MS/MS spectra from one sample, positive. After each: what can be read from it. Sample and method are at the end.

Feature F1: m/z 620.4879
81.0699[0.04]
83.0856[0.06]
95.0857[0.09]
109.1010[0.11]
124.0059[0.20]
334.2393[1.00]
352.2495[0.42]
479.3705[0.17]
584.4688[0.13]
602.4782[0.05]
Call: Tentatively Sulfobacin A, CC(C)CCCCCCCCCCCC(O)CC(=O)NC(CS(=O)(=O)O)C(O)CCCCCCCCCCCC(C)C or a related isomer (C34H69NO6S, [M+H]+). Likely class: Fatty Acyls. Observed at 18.2 min.
Annotated peaks: m/z 602.4782 C34H68NO5S+ loss of H2O; m/z 584.4688 C34H66NO4S+ loss of 2 H2O; m/z 352.2495 C17H38NO4S+; m/z 334.2393 C17H36NO3S+; m/z 124.0059 C2H6NO3S+; m/z 109.1010 C8H13+; m/z 95.0857 C7H11+; m/z 83.0856 C6H11+; m/z 81.0699 C6H9+
Possible structures for C34H69NO6S [M+H]+ (probability): Sulfobacin A, CC(C)CCCCCCCCCCCC(O)CC(=O)NC(CS(=O)(=O)O)C(O)CCCCCCCCCCCC(C)C: 0.54; CCCCCCCCCCCCCCCC(O)C(=O)NC(CS(=O)(=O)O)C(O)CCCCCCCCCCCCCC: 0.09; other: 0.37

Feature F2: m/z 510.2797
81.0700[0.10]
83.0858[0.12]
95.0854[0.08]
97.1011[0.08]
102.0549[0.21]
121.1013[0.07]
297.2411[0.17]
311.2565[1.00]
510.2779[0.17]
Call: Likely the lipid LPS 17:1 (C23H44NO9P, [M+H]+). Observed at 17.8 min.
Annotated peaks: m/z 510.2779 precursor; m/z 311.2565 C19H35O3+; m/z 297.2411 C18H33O3+; m/z 121.1013 C9H13+; m/z 102.0549 C4H8NO2+; m/z 97.1011 C7H13+; m/z 95.0854 C7H11+; m/z 83.0858 C6H11+; m/z 81.0700 C6H9+

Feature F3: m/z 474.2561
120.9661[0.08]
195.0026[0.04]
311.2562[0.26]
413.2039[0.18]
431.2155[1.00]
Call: A weak lead: LPE 16:1, C21H42NO7P, [M+Na]+. Observed at 18.4 min.
Annotated peaks: m/z 431.2155 C19H37NaO7P+ loss of C2H5N; m/z 413.2039 C19H35NaO6P+ loss of C2H7NO; m/z 195.0026 C3H9NaO6P+

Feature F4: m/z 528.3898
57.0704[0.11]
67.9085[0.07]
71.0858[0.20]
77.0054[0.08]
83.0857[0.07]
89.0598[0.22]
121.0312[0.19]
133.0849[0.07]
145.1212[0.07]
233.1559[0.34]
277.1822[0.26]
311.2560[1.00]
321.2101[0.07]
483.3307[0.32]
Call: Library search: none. Formula: undetermined. By mass alone: 89.0598 C4H9O2+, 83.0857 C6H11+, 71.0858 C5H11+, 57.0704 C4H9+. Often a marker: 89.0598 (polyethylene glycol unit); isomers are possible. Observed at 18.0 min.

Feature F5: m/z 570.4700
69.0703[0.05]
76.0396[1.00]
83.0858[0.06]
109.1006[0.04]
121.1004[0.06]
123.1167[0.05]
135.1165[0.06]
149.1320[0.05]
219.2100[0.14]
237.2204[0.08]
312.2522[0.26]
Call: C33H64NO6+; most likely C33H63NO6 as [M+H]+. No structure assigned. Likely class: Carboxylic acids and derivatives. Observed at 17.6 min.
Annotated peaks: m/z 312.2522 C18H34NO3+; m/z 237.2204 C16H29O+; m/z 219.2100 C16H27+; m/z 149.1320 C11H17+; m/z 135.1165 C10H15+; m/z 123.1167 C9H15+; m/z 121.1004 C9H13+; m/z 109.1006 C8H13+; m/z 83.0858 C6H11+; m/z 76.0396 C2H6NO2+; m/z 69.0703 C5H9+

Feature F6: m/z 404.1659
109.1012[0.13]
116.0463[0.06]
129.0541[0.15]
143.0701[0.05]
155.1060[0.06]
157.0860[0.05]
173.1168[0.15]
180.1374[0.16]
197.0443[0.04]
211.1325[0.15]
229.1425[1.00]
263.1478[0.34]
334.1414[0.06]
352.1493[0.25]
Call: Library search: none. Candidate ion formulas, none certain: C19H27NNaO7+, score 0.52. The first would be C19H27NO7 as [M+Na]+. Under C19H27NNaO7+: peaks explained: 263.1478 C12H23O6+, 229.1425 C12H21O4+, 211.1325 C12H19O3+, 197.0443 C9H9O5+, 180.1374 C11H18NO+, 173.1168 C9H17O3+, 157.0860 C8H13O3+, 155.1060 C9H15O2+, 143.0701 C7H11O3+, 129.0541 C6H9O3+, 116.0463 C6H7NNa+, 109.1012 C8H13+. Observed at 18.1 min.

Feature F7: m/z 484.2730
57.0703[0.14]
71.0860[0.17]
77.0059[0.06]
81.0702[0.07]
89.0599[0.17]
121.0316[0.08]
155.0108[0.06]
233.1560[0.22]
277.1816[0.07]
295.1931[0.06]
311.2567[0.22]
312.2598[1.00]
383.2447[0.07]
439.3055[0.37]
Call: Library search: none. Formula: undetermined. By mass alone: 89.0599 C4H9O2+, 81.0702 C6H9+, 71.0860 C5H11+, 57.0703 C4H9+. Often a marker: 89.0599 (polyethylene glycol unit); isomers are possible. Observed at 18.2 min.

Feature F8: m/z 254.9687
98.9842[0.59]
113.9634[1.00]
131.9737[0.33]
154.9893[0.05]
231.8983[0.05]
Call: Likely inorganic or metal-containing ion. Observed at 18.9 min.

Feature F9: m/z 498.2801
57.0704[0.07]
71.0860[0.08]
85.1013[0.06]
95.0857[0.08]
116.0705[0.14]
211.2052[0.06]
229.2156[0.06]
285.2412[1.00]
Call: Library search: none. Candidate ion formulas, none certain: C22H45NO9P+, score 0.53; C29H40NO6+, score 0.11. The first would be C22H44NO9P as [M+H]+. Under C22H45NO9P+: main product ions: 285.2412 C17H33O3+, 229.2156 C14H29O2+, 211.2052 C14H27O+, 116.0705 C5H10NO2+, 95.0857 C7H11+, 85.1013 C6H13+, 71.0860 C5H11+, 57.0704 C4H9+. Observed at 17.9 min.

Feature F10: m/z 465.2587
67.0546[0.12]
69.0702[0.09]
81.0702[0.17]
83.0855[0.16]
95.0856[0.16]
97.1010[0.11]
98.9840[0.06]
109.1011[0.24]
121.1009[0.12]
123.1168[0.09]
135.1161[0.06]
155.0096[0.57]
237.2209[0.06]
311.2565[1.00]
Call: Ion formula probably C22H42O8P+. Likely class: Glycerophospholipids. Observed at 17.9 min.
Annotated peaks: m/z 311.2565 C19H35O3+; m/z 237.2209 C16H29O+; m/z 155.0096 C3H8O5P+; m/z 135.1161 C10H15+; m/z 123.1168 C9H15+; m/z 121.1009 C9H13+; m/z 109.1011 C8H13+; m/z 98.9840 H4O4P+; m/z 97.1010 C7H13+; m/z 95.0856 C7H11+; m/z 83.0855 C6H11+; m/z 81.0702 C6H9+; m/z 69.0702 C5H9+; m/z 67.0546 C5H7+

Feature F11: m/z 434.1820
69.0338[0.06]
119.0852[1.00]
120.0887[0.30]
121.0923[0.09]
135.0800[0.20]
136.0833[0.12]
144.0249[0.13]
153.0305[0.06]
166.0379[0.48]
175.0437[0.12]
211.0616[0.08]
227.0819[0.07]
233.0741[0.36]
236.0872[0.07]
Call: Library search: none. Formula: undetermined. By mass alone: 119.0852 C9H11+, 69.0338 C4H5O+. Observed at 17.7 min.

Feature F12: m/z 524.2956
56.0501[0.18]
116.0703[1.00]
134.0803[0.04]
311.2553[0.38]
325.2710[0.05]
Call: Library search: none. Candidate ion formulas, none certain: C29H43NNaO6+, score 0.12. By mass alone: 116.0703 C5H10NO2+, 56.0501 C3H6N+. Observed at 19.1 min.

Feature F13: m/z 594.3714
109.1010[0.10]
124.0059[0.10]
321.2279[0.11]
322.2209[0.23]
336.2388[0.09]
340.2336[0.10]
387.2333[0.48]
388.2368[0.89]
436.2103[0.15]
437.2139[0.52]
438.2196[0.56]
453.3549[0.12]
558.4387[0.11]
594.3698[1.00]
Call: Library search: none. Formula: undetermined. Precursor loses C2H8NO4P to 453.3549. By mass alone: 109.1010 C8H13+. Observed at 19.3 min.

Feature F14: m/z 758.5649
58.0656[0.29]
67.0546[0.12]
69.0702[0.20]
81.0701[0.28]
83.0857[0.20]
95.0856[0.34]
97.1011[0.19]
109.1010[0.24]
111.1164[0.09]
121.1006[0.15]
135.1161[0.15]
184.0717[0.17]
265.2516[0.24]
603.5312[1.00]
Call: C42H81NO8P+; most likely C42H80NO8P as [M+H]+. No structure assigned. Likely class: Glycerophospholipids. Observed at 19.1 min.
Annotated peaks: m/z 603.5312 C39H71O4+; m/z 265.2516 C18H33O+; m/z 184.0717 C9H12O4+•; m/z 135.1161 C10H15+; m/z 121.1006 C9H13+; m/z 111.1164 C8H15+; m/z 109.1010 C8H13+; m/z 97.1011 C7H13+; m/z 95.0856 C7H11+; m/z 83.0857 C6H11+; m/z 81.0701 C6H9+; m/z 69.0702 C5H9+; m/z 67.0546 C5H7+; m/z 58.0656 C3H8N+
Possible structures for C42H80NO8P [M+H]+ (probability): CCCCCCCCC=CCCCCCCCC(=O)OCC(COP(=O)(O)OCCNC)OC(=O)CCCCCCCC=CCCCCCCCC: 0.30; CCCCCCCCC=CCCCCCCCC(=O)OCC(COP(=O)(O)OCCCN)OC(=O)CCCCCCCC=CCCCCCCCC: 0.03; other: 0.67

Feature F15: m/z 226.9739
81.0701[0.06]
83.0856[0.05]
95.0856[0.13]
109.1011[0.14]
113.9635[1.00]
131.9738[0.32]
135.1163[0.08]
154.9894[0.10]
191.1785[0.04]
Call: Likely iron adduct ion: FeC6H7N2O4+. Observed at 18.9 min.

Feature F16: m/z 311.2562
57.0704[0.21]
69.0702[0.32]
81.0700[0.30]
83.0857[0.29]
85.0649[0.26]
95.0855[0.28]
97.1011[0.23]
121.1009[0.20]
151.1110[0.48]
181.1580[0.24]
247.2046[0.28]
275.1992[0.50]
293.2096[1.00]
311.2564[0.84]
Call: Ion formula C19H35O3+; adduct and structure open. Observed at 18.5 min.
Annotated peaks: m/z 311.2564 precursor; m/z 247.2046 C17H27O+ loss of C2H8O2; m/z 181.1580 C12H21O+; m/z 151.1110 C10H15O+; m/z 121.1009 C9H13+; m/z 97.1011 C7H13+; m/z 95.0855 C7H11+; m/z 85.0649 C5H9O+; m/z 83.0857 C6H11+; m/z 81.0700 C6H9+; m/z 69.0702 C5H9+; m/z 57.0704 C4H9+

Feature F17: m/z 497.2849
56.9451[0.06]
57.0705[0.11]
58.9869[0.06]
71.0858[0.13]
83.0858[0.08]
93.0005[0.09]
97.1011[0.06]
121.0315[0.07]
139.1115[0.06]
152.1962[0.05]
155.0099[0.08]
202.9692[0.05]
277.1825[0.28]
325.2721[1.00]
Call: A weak lead: LPG 17:1, C23H45O9P, [M+H]+. Observed at 19.3 min.
Annotated peaks: m/z 325.2721 C20H37O3+; m/z 155.0099 C3H8O5P+; m/z 139.1115 C9H15O+; m/z 97.1011 C7H13+; m/z 83.0858 C6H11+; m/z 71.0858 C5H11+; m/z 57.0705 C4H9+

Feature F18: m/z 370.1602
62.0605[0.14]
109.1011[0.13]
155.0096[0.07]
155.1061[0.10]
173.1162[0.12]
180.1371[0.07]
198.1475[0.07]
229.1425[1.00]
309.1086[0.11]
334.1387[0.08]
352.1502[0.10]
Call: A weak lead: LPE 9:1;O, C14H28NO8P, [M+H]+. Observed at 18.4 min.
Annotated peaks: m/z 352.1502 C14H27NO7P+ loss of H2O; m/z 309.1086 C12H22O7P+ loss of C2H7NO; m/z 229.1425 C12H21O4+; m/z 180.1371 C11H18NO+; m/z 173.1162 C9H17O3+; m/z 155.1061 C9H15O2+; m/z 155.0096 C3H8O5P+; m/z 109.1011 C8H13+; m/z 62.0605 C2H8NO+

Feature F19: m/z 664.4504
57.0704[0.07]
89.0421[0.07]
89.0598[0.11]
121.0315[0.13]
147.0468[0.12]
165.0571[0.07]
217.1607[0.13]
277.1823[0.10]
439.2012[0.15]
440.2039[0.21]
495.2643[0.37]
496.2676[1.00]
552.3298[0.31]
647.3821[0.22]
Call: Ion formula probably C42H64O4P+. What was isolated is the M+1 isotope of that ion. Observed at 17.6 min.

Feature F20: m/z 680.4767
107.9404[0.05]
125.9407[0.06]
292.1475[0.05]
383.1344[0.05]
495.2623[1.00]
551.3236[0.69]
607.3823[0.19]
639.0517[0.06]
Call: Ion formula probably C42H67NO4P+. Another ion of the same compound would help confirm this. Observed at 17.9 min.

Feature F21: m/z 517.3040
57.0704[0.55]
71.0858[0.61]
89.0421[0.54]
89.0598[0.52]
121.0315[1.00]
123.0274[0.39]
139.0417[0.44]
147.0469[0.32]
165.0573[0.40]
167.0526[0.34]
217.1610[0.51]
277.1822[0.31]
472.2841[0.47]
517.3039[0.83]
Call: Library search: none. Formula: undetermined. Precursor loses CH3NO to 472.2841. By mass alone: 89.0598 C4H9O2+, 71.0858 C5H11+, 57.0704 C4H9+. Often a marker: 89.0598 (polyethylene glycol unit); isomers are possible. Observed at 17.8 min.

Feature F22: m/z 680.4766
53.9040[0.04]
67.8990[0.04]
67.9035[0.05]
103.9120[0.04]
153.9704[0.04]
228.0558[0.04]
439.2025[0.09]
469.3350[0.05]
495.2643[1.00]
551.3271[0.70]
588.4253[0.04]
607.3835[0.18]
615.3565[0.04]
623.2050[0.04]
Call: [M+NH4]+ of C42H63O4P; best candidate, uncertain: Tris(2,4-di-tert-butylphenyl)phosphate, CC(C)(C)c1ccc(OP(=O)(Oc2ccc(C(C)(C)C)cc2C(C)(C)C)Oc2ccc(C(C)(C)C)cc2C(C)(C)C)c(C(C)(C)C)c1. Likely class: Organic phosphoric acids and derivatives. Observed at 18.2 min.
Annotated peaks: m/z 551.3271 C34H48O4P+; m/z 495.2643 C30H40O4P+; m/z 439.2025 C26H32O4P+
Possible structures for C42H63O4P [M+NH4]+ (probability): Tris(2,4-di-tert-butylphenyl)phosphate, CC(C)(C)c1ccc(OP(=O)(Oc2ccc(C(C)(C)C)cc2C(C)(C)C)Oc2ccc(C(C)(C)C)cc2C(C)(C)C)c(C(C)(C)C)c1: 0.61; other: 0.39

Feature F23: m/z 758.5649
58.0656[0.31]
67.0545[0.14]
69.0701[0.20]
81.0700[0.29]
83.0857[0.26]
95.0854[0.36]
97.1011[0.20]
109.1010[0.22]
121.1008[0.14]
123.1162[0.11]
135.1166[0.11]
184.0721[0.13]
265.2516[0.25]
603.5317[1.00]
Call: C42H81NO8P+; most likely C42H80NO8P as [M+H]+. No structure assigned. Likely class: Glycerophospholipids. Observed at 18.4 min.
Annotated peaks: m/z 603.5317 C39H71O4+; m/z 265.2516 C18H33O+; m/z 184.0721 C5H15NO4P+; m/z 135.1166 C10H15+; m/z 123.1162 C9H15+; m/z 121.1008 C9H13+; m/z 109.1010 C8H13+; m/z 97.1011 C7H13+; m/z 95.0854 C7H11+; m/z 83.0857 C6H11+; m/z 81.0700 C6H9+; m/z 69.0701 C5H9+; m/z 67.0545 C5H7+; m/z 58.0656 C3H8N+
Possible structures for C42H80NO8P [M+H]+ (probability): CCCCCCCCC=CCCCCCCCC(=O)OCC(COP(=O)(O)OCCNC)OC(=O)CCCCCCCC=CCCCCCCCC: 0.30; CCCCCCCCC=CCCCCCCCC(=O)OCC(COP(=O)(O)OCCCN)OC(=O)CCCCCCCC=CCCCCCCCC: 0.03; other: 0.67

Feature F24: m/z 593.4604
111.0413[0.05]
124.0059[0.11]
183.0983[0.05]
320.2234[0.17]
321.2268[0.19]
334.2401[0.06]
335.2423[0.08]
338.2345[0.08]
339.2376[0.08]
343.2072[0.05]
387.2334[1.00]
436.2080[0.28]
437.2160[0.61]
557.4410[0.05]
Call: Ion formula C32H66NO6S+; adduct and structure open. What was isolated is the M+1 isotope of that ion. Observed at 19.3 min.

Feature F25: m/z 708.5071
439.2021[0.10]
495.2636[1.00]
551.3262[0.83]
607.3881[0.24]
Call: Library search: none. Candidate ion formulas, none certain: C46H66N3O3+, score 0.15. Observed at 17.6 min.

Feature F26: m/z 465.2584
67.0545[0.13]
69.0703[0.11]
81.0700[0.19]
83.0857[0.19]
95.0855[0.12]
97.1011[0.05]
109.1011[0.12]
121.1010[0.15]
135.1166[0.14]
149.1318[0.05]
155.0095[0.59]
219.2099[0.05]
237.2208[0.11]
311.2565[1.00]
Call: A weak lead: LPG 16:1, C22H43O9P, [M+H-H2O]+. Observed at 18.2 min.
Annotated peaks: m/z 311.2565 C19H35O3+; m/z 237.2208 C16H29O+; m/z 219.2099 C16H27+; m/z 155.0095 C3H8O5P+; m/z 149.1318 C11H17+; m/z 135.1166 C10H15+; m/z 121.1010 C9H13+; m/z 109.1011 C8H13+; m/z 97.1011 C7H13+; m/z 95.0855 C7H11+; m/z 83.0857 C6H11+; m/z 81.0700 C6H9+; m/z 69.0703 C5H9+; m/z 67.0545 C5H7+

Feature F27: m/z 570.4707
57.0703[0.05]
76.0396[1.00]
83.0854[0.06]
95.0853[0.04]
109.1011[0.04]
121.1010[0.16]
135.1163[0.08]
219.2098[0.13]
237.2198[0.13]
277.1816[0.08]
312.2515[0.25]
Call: C33H64NO6+; most likely C33H63NO6 as [M+H]+. No structure assigned. Likely class: Carboxylic acids and derivatives. Observed at 19.3 min.
Annotated peaks: m/z 312.2515 C18H34NO3+; m/z 237.2198 C16H29O+; m/z 219.2098 C16H27+; m/z 135.1163 C10H15+; m/z 121.1010 C9H13+; m/z 109.1011 C8H13+; m/z 95.0853 C7H11+; m/z 83.0854 C6H11+; m/z 76.0396 C2H6NO2+; m/z 57.0703 C4H9+
Possible structures for C33H63NO6 [M+H]+ (probability): CC(C)CCCCCCCCCCC(CC(=O)NCC(=O)O)OC(=O)CC(O)CCCCCCCCCC(C)C (in silico): 0.20; other: 0.80

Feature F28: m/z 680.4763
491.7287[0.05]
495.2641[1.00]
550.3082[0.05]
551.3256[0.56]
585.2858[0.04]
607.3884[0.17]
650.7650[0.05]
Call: [M+NH4]+ of C42H63O4P; best candidate, uncertain: Tris(2,4-di-tert-butylphenyl)phosphate, CC(C)(C)c1ccc(OP(=O)(Oc2ccc(C(C)(C)C)cc2C(C)(C)C)Oc2ccc(C(C)(C)C)cc2C(C)(C)C)c(C(C)(C)C)c1. Likely class: Organic phosphoric acids and derivatives. Observed at 19.1 min.
Annotated peaks: m/z 607.3884 C38H56O4P+ loss of C4H11N; m/z 551.3256 C34H48O4P+; m/z 495.2641 C30H40O4P+
Possible structures for C42H63O4P [M+NH4]+ (probability): Tris(2,4-di-tert-butylphenyl)phosphate, CC(C)(C)c1ccc(OP(=O)(Oc2ccc(C(C)(C)C)cc2C(C)(C)C)Oc2ccc(C(C)(C)C)cc2C(C)(C)C)c(C(C)(C)C)c1: 0.62; other: 0.38

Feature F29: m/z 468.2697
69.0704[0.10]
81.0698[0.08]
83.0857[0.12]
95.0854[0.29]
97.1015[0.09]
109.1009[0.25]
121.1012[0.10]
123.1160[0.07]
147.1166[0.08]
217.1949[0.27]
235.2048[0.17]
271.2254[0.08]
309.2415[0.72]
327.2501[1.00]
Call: Ion formula C21H43NO8P+; adduct and structure open. Likely class: Glycerophospholipids. Observed at 18.1 min.
Annotated peaks: m/z 309.2415 C19H33O3+; m/z 271.2254 C16H31O3+; m/z 235.2048 C16H27O+; m/z 217.1949 C16H25+; m/z 147.1166 C11H15+; m/z 123.1160 C9H15+; m/z 121.1012 C9H13+; m/z 109.1009 C8H13+; m/z 97.1015 C7H13+; m/z 95.0854 C7H11+; m/z 83.0857 C6H11+; m/z 81.0698 C6H9+; m/z 69.0704 C5H9+

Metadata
Source: Pseudoalteromonas denitrificans
Mass spectrometer: Q Exactive Plus
Preparation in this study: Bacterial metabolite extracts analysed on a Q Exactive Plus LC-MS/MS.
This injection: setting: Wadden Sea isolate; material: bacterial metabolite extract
Data set: microbeMASST submission MPI Bremen
